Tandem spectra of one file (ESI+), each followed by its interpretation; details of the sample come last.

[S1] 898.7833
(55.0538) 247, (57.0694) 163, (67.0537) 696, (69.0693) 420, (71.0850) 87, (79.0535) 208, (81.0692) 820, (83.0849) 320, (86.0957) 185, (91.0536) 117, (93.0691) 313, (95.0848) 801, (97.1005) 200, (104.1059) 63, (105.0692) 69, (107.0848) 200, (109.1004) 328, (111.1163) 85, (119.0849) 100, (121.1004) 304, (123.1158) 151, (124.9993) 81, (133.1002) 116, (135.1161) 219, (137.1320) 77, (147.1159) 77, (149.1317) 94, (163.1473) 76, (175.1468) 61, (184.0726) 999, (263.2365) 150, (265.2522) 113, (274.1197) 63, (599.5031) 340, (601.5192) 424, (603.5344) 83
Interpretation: Low-mass fragments fit 163.1473 C12H19+, 149.1317 C11H17+, 147.1159 C11H15+, 137.1320 C10H17+, 135.1161 C10H15+, 133.1002 C10H13+, 123.1158 C9H15+, 121.1004 C9H13+, 119.0849 C9H11+, 111.1163 C8H15+, 109.1004 C8H13+, 107.0848 C8H11+, 105.0692 C8H9+, 104.1059 C5H14NO+, 97.1005 C7H13+, 95.0848 C7H11+, 93.0691 C7H9+, 91.0536 C7H7+, 86.0957 C5H12N+, 83.0849 C6H11+, 81.0692 C6H9+, 79.0535 C6H7+, 71.0850 C5H11+, 69.0693 C5H9+, 67.0537 C5H7+, 57.0694 C4H9+, 55.0538 C4H7+. RT 15.2 min.

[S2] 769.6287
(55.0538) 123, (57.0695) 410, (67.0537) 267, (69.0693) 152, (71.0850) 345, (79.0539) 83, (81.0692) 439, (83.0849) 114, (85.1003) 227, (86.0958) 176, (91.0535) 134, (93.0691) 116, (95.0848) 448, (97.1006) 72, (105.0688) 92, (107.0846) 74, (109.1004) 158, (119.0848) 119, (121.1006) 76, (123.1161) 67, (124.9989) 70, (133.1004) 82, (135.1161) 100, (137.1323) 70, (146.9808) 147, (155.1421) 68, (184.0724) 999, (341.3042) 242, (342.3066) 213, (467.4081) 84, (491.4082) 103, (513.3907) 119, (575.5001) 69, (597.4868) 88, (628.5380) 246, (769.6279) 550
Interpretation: Low-mass fragments fit 155.1421 C10H19O+, 135.1161 C10H15+, 133.1004 C10H13+, 123.1161 C9H15+, 121.1006 C9H13+, 119.0848 C9H11+, 109.1004 C8H13+, 107.0846 C8H11+, 105.0688 C8H9+, 97.1006 C7H13+, 95.0848 C7H11+, 93.0691 C7H9+, 91.0535 C7H7+, 86.0958 C5H12N+, 85.1003 C6H13+, 83.0849 C6H11+, 81.0692 C6H9+, 79.0539 C6H7+, 71.0850 C5H11+, 69.0693 C5H9+, 67.0537 C5H7+, 57.0695 C4H9+, 55.0538 C4H7+. RT 15.3 min.

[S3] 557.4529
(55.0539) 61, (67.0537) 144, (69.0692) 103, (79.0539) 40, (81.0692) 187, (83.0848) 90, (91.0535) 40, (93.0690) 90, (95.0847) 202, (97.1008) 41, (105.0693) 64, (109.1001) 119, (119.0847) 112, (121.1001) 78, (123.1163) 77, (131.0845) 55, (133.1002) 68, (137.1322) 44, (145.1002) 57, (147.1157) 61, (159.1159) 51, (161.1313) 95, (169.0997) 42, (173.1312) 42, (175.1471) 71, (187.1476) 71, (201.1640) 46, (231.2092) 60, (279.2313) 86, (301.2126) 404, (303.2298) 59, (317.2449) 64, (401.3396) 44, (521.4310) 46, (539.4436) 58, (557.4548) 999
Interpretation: Best ion formula, uncertain: C36H61O4+. This spectrum alone may not be enough to confirm it. RT 15.5 min.
Peak formulas, by exact mass: 55.0539 = C4H7+ | 67.0537 = C5H7+ | 69.0692 = C5H9+ | 79.0539 = C6H7+ | 81.0692 = C6H9+ | 83.0848 = C6H11+ | 91.0535 = C7H7+ | 93.0690 = C7H9+ | 95.0847 = C7H11+ | 97.1008 = C7H13+ | 105.0693 = C8H9+ | 109.1001 = C8H13+ | 119.0847 = C9H11+ | 121.1001 = C9H13+ | 123.1163 = C9H15+ | 131.0845 = C10H11+ | 133.1002 = C10H13+ | 137.1322 = C10H17+ | 145.1002 = C11H13+ | 147.1157 = C11H15+ | 159.1159 = C12H15+ | 161.1313 = C12H17+ | 169.0997 = C13H13+ | 173.1312 = C13H17+ | 175.1471 = C13H19+ | 187.1476 = C14H19+ | 231.2092 = C17H27+ | 303.2298 = C20H31O2+ | 317.2449 = C21H33O2+ | 401.3396 = C27H45O2+ | 521.4310 = C36H57O2+ (loss of 2 H2O) | 539.4436 = C36H59O3+ (loss of H2O) | 557.4548 = C36H61O4+ precursor

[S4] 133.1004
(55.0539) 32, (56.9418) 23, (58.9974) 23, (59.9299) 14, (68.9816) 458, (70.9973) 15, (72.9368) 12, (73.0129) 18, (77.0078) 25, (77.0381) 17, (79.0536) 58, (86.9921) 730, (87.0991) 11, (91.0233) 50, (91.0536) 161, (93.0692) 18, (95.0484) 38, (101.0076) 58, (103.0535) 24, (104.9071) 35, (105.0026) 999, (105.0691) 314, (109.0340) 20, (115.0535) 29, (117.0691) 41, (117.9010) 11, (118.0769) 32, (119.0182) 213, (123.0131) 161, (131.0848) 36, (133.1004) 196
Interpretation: Composition C10H13+; not identified further. May be an in-source fragment. Some main peaks are unassigned, so the spectrum may be mixed. RT 15.6 min.

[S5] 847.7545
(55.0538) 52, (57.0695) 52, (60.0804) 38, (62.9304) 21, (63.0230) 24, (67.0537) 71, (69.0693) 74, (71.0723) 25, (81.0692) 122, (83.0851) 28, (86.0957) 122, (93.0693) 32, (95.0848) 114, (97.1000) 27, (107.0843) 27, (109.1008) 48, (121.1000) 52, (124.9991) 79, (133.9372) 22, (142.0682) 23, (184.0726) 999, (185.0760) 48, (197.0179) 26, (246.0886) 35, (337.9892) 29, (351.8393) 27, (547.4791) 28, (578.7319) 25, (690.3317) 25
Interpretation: Low-mass fragments fit 121.1000 C9H13+, 95.0848 C7H11+, 86.0957 C5H12N+, 81.0692 C6H9+, 69.0693 C5H9+, 67.0537 C5H7+, 57.0695 C4H9+, 55.0538 C4H7+. RT 15.7 min.

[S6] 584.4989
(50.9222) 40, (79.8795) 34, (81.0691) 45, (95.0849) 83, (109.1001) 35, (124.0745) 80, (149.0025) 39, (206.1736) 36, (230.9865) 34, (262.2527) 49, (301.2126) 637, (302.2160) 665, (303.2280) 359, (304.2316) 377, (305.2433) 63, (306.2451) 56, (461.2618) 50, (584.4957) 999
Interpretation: Low-mass fragments fit 124.0745 C7H10NO+, 109.1001 C8H13+, 95.0849 C7H11+, 81.0691 C6H9+. RT 15.7 min.

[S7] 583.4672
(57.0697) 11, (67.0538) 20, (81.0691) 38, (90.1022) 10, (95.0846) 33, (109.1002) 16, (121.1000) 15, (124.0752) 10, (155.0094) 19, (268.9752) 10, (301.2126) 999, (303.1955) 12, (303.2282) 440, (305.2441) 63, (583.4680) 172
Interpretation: Tentatively CCCCCC=CCC=CCC=CCCCCC(=O)OC(CCCCCC)CCCCCCCCCCC(=O)O or a related isomer (C36H64O4, [M+Na]+). Class: Fatty Acyls. RT 15.7 min.
Possible structures for C36H64O4 [M+Na]+ (probability): FAHFA 18:1/18:2, CCCCCC=CCC=CC(CCCCCCC(=O)O)OC(=O)CCCCCCCC=CCCCCCCCC (0.17) | CCCCCC=CCC=CCC=CCCCCC(=O)OC(CCCCCC)CCCCCCCCCCC(=O)O (0.11) | not listed (0.72)
Peak formulas, by exact mass: 301.2126 = C18H30NaO2+ | 303.2282 = C18H32NaO2+ | 583.4680 = C36H64NaO4+ precursor

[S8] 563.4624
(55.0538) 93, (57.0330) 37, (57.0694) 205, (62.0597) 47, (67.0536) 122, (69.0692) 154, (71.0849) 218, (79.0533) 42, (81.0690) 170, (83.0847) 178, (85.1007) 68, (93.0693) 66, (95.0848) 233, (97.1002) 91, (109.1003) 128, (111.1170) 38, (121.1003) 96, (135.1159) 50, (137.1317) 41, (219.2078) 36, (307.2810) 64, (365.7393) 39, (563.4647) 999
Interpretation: Best ion formula, uncertain: C35H63O5+. RT 15.7 min.
Peak formulas, by exact mass: 55.0538 = C4H7+ | 57.0330 = C3H5O+ | 57.0694 = C4H9+ | 67.0536 = C5H7+ | 69.0692 = C5H9+ | 71.0849 = C5H11+ | 79.0533 = C6H7+ | 81.0690 = C6H9+ | 83.0847 = C6H11+ | 85.1007 = C6H13+ | 93.0693 = C7H9+ | 95.0848 = C7H11+ | 97.1002 = C7H13+ | 109.1003 = C8H13+ | 111.1170 = C8H15+ | 121.1003 = C9H13+ | 135.1159 = C10H15+ | 137.1317 = C10H17+ | 563.4647 = C35H63O5+ precursor

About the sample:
Acquired on: Orbitrap Fusion Lumos
Run type: blank
Method: C18 HSS T3, positive mode
Dataset: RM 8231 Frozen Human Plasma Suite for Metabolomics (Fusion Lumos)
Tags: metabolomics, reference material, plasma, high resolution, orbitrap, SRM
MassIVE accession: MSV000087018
